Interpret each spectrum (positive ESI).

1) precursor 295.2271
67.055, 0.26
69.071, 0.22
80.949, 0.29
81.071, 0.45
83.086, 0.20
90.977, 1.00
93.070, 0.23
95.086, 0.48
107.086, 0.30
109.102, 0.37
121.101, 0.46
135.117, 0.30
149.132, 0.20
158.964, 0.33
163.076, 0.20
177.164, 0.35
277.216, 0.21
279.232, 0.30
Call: C18H31O3+; most likely C18H30O3 as [M+H]+. No structure assigned. (p = 0.81). tR 4.3 min.
Fragment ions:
m/z 277.216 C18H29O2+ (H2O lost)
m/z 177.164 C13H21+ (C5H10O3 lost)
m/z 149.132 C11H17+ (C7H14O3 lost)
m/z 135.117 C10H15+ (C8H16O3 lost)
m/z 121.101 C9H13+ (C9H18O3 lost)
m/z 109.102 C8H13+ (C10H18O3 lost)
m/z 107.086 C8H11+ (C10H20O3 lost)
m/z 95.086 C7H11+
m/z 93.070 C7H9+
m/z 83.086 C6H11+
m/z 81.071 C6H9+
m/z 69.071 C5H9+
m/z 67.055 C5H7+

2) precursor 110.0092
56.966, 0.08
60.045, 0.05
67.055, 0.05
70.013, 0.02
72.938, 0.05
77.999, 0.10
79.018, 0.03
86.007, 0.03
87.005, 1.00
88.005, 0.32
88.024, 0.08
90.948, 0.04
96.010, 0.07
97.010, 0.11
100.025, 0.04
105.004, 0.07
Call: Reads as magnesium adduct ion (MgC3H4NO2+). (p = 0.94). tR 4.2 min.

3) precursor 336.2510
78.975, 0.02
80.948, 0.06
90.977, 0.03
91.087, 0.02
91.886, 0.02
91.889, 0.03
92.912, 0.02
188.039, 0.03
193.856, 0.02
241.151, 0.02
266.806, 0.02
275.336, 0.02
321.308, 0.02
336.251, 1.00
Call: Ion formula C18H35NNaO3+; adduct and structure open. This scan alone may not settle the call. tR 4.3 min.

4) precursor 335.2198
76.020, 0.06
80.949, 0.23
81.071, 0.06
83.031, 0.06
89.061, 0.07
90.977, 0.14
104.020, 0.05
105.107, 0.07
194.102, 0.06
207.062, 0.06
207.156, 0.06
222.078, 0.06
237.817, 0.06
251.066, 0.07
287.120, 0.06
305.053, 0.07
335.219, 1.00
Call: Best ion formula, uncertain: C18H32NaO4+. Another ion of the same compound would help confirm this. tR 4.4 min.

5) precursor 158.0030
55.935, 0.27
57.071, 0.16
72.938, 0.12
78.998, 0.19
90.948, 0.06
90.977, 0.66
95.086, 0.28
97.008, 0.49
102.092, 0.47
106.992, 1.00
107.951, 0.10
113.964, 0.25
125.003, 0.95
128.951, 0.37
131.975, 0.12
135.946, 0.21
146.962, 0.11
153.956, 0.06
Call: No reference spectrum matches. Formula: undetermined. tR 4.3 min.

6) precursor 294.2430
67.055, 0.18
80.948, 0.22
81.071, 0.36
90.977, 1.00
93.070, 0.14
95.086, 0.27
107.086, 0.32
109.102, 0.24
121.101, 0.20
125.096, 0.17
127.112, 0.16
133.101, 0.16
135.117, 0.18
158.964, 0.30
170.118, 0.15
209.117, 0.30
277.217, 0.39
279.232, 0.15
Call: Best ion formula, uncertain: C18H32NO2+. (p = 0.85). tR 4.4 min.
Fragment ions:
m/z 277.217 C18H29O2+ (NH3 lost)
m/z 170.118 C9H16NO2+ (C9H16 lost)
m/z 135.117 C10H15+ (C8H17NO2 lost)
m/z 133.101 C10H13+ (C8H19NO2 lost)
m/z 127.112 C8H15O+ (C10H17NO lost)
m/z 125.096 C8H13O+ (C10H19NO lost)
m/z 121.101 C9H13+ (C9H19NO2 lost)
m/z 109.102 C8H13+ (C10H19NO2 lost)
m/z 107.086 C8H11+ (C10H21NO2 lost)
m/z 95.086 C7H11+ (C11H21NO2 lost)
m/z 93.070 C7H9+
m/z 81.071 C6H9+
m/z 67.055 C5H7+

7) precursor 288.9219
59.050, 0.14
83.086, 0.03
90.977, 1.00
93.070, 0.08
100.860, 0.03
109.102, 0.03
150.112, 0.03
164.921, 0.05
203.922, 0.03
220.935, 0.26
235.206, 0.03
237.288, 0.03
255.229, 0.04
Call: Reads as inorganic or metal-containing ion. This scan alone may not settle the call. (p = 0.78). tR 4.2 min.

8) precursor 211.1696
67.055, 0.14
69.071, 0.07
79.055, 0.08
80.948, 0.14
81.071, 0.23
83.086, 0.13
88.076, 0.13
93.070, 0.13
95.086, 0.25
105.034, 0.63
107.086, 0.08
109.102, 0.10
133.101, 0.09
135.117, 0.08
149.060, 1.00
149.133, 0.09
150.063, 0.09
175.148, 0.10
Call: C13H23O2+; most likely C13H22O2 as [M+H]+. No structure assigned. tR 4.2 min.

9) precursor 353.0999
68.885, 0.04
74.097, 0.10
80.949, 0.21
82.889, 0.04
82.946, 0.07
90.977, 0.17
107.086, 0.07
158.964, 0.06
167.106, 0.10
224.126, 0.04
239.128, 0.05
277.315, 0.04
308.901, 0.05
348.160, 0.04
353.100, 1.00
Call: Best ion formula, uncertain: C18H18NaO6+. Another ion of the same compound would help confirm this. tR 4.3 min.

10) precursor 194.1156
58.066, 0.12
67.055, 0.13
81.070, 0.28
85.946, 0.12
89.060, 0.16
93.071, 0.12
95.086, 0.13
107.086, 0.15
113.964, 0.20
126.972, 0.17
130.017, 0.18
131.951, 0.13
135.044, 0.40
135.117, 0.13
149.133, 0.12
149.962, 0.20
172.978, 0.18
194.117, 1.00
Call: Ion formula C9H17NNaO2+; adduct and structure open. Another ion of the same compound would help confirm this. tR 4.2 min.

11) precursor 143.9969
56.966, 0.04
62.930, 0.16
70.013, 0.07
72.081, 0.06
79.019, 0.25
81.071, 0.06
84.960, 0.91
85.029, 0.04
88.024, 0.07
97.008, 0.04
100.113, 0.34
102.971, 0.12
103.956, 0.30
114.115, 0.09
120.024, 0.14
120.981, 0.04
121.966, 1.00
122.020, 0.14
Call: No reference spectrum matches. Formula: undetermined. tR 4.1 min.

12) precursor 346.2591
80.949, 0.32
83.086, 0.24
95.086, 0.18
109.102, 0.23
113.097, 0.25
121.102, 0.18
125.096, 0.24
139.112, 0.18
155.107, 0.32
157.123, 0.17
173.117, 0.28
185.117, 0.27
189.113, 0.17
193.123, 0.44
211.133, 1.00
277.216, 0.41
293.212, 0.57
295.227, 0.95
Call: C18H36NO5+; most likely C18H32O5 as [M+NH4]+. No structure assigned. (p = 0.97). tR 4.1 min.
Fragment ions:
m/z 293.212 C18H29O3+ (2 H2O + NH3 lost)
m/z 189.113 C9H17O4+ (C9H19NO lost)
m/z 185.117 C10H17O3+ (C8H19NO2 lost)
m/z 173.117 C9H17O3+ (C9H19NO2 lost)
m/z 157.123 C9H17O2+ (C9H19NO3 lost)
m/z 155.107 C9H15O2+ (C9H21NO3 lost)
m/z 139.112 C9H15O+
m/z 125.096 C8H13O+
m/z 121.102 C9H13+
m/z 113.097 C7H13O+
m/z 109.102 C8H13+
m/z 95.086 C7H11+
m/z 83.086 C6H11+

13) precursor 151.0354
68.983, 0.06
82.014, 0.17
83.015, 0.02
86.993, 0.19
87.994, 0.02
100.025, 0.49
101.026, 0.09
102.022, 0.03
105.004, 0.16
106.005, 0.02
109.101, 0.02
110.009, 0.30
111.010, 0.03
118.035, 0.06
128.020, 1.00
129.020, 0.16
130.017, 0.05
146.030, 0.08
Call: Reads as magnesium adduct ion (MgC5H7N2O2+). (p = 0.79). tR 4.2 min.

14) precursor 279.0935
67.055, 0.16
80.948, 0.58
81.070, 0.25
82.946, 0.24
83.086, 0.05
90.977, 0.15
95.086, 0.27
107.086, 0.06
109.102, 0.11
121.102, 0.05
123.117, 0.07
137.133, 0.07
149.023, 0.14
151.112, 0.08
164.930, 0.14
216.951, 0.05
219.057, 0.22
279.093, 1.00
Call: Best ion formula, uncertain: C18H16OP+. tR 4.4 min.

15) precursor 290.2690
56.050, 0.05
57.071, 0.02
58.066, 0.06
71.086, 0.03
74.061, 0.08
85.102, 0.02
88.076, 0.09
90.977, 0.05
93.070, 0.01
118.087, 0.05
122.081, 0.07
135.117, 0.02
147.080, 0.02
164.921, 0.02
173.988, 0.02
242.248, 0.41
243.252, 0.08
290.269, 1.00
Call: C16H36NO3+; most likely C16H35NO3 as [M+H]+. No structure assigned. (p = 0.89). tR 4.3 min.
Fragment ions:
m/z 290.269 C16H36NO3+ (precursor)
m/z 242.248 C15H32NO+ (CH4O2 lost)
m/z 122.081 C4H12NO3+ (C12H24 lost)
m/z 118.087 C5H12NO2+ (C11H24O lost)
m/z 88.076 C4H10NO+
m/z 85.102 C6H13+
m/z 74.061 C3H8NO+
m/z 71.086 C5H11+
m/z 58.066 C3H8N+
m/z 57.071 C4H9+
m/z 56.050 C3H6N+
Chance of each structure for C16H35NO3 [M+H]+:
0.49 N,N-bis(2-hydroxyethyl)dodecan-1-amine oxide, CCCCCCCCCCCC[N+]([O-])(CCO)CCO
0.51 not listed

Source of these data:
Source: Homo sapiens
Instrument: Q Exactive
Study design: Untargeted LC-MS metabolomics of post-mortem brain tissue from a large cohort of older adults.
Material: brain tissue
Study: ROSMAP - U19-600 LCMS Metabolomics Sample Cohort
Tags: brain
